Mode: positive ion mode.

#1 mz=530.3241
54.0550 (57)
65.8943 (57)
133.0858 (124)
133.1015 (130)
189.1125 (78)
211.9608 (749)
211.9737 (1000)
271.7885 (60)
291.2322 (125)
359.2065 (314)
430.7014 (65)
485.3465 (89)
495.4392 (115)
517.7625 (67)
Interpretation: Fragments with one fitting formula: 133.1015 C10H13+, 133.0858 C6H13O3+. Formula: undetermined. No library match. Retention time: 271 s.

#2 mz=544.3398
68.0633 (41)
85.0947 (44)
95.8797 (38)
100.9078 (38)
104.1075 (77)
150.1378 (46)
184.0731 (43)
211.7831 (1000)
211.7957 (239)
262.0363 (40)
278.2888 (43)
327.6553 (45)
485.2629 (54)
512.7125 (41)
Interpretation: Tentative composition C28H51NO7P+. This scan alone may not settle the call. Much of the strong signal is not assigned to this ion. Retention time: 274 s.

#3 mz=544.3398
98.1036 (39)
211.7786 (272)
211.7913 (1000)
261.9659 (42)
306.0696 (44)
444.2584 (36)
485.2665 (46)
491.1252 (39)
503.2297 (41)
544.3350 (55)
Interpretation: Tentative composition C28H51NO7P+. This scan alone may not settle the call. Much of the strong signal is not assigned to this ion. Retention time: 277 s.

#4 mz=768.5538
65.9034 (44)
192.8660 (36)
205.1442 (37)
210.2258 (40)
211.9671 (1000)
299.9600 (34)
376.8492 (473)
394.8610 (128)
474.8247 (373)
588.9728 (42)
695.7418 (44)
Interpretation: Tentative composition C43H79NO8P+. This scan alone may not settle the call. Much of the strong signal is not assigned to this ion. Retention time: 313 s.

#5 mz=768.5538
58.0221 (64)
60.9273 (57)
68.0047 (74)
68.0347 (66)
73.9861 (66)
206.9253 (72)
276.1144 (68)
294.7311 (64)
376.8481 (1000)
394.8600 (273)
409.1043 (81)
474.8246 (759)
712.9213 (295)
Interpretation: Tentative composition C43H79NO8P+. This scan alone may not settle the call. Much of the strong signal is not assigned to this ion. Retention time: 325 s.

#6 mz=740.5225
59.9897 (31)
143.0904 (36)
184.0732 (833) (C5H15NO4P+)
211.9594 (628)
211.9722 (361)
216.8557 (40)
300.7957 (34)
319.2679 (35)
337.1349 (34)
537.0938 (34)
543.9015 (35)
551.9844 (35)
594.3760 (1000)
640.3809 (66)
Interpretation: Composition C41H75NO8P+; not identified further. (p = 0.94). Retention time: 397 s.

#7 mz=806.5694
184.0733 (300) (C5H15NO4P+)
211.9584 (1000)
211.9714 (512)
347.9885 (51)
414.8021 (248)
438.8001 (57)
Interpretation: Likely formula C46H80NO8P ([M+H]+, ion C46H81NO8P+). (p = 0.73). Retention time: 403 s.

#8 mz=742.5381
465.3563 (39)
465.3934 (1000) (C29H53O4+)
528.7781 (185)
546.7874 (251)
712.8278 (82)
Interpretation: Tentative composition C41H77NO8P+. This scan alone may not settle the call. (p = 0.73). Retention time: 415 s.

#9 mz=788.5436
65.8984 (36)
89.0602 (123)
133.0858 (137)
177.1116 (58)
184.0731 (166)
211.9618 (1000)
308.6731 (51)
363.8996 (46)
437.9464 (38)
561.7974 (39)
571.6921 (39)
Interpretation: Tentative composition C42H79NO10P+. Much of the strong signal is not assigned to this ion. Retention time: 415 s.

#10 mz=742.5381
465.3935 (1000) (C29H53O4+)
528.7770 (114)
546.7863 (198)
627.4595 (31)
712.8891 (34)
712.9520 (50)
Interpretation: Tentative composition C41H77NO8P+. This scan alone may not settle the call. (p = 0.73). Retention time: 418 s.

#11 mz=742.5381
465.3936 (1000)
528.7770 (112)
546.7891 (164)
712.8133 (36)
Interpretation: Ranked ion formulas (unconfirmed): C41H77NO8P+ (score 0.36, explains 38%). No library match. Retention time: 427 s.

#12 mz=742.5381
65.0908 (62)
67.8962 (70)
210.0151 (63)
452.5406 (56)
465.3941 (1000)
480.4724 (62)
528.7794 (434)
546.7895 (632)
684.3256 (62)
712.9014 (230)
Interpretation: Tentative composition C41H77NO8P+. The call may need more than this one scan. Much of the strong signal is not assigned to this ion. Retention time: 430 s.

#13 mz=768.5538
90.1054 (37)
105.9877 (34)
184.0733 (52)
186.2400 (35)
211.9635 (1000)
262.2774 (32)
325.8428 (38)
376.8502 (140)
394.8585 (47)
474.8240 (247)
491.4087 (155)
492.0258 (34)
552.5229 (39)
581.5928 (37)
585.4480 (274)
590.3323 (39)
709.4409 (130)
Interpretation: Tentative composition C43H79NO8P+. Much of the strong signal is not assigned to this ion. Retention time: 430 s.

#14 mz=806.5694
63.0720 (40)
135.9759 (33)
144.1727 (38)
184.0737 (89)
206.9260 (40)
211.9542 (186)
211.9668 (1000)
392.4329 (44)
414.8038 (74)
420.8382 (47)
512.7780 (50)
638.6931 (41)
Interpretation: Tentative composition C46H81NO8P+. Much of the strong signal is not assigned to this ion. Retention time: 446 s.

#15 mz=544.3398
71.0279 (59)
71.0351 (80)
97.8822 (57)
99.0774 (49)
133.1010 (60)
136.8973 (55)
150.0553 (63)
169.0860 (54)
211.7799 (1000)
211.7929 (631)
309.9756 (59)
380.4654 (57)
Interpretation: Fragments with one fitting formula: 169.0860 C9H13O3+, 133.1010 C10H13+. Formula: undetermined. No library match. Retention time: 449 s.

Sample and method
Species: Saccharomyces cerevisiae
Instrument: Q Exactive
Study design: Targeted lipidomics validation of LipidCreator transition lists in a yeast lipid matrix. Target lipids were spiked into Saccharomyces cerevisiae extract alongside decoy lipids to assess true and false identifications. No experimental group comparison is designed.
Method: LC-MS PRM, Q Exactive HF, C18 reverse phase
Material: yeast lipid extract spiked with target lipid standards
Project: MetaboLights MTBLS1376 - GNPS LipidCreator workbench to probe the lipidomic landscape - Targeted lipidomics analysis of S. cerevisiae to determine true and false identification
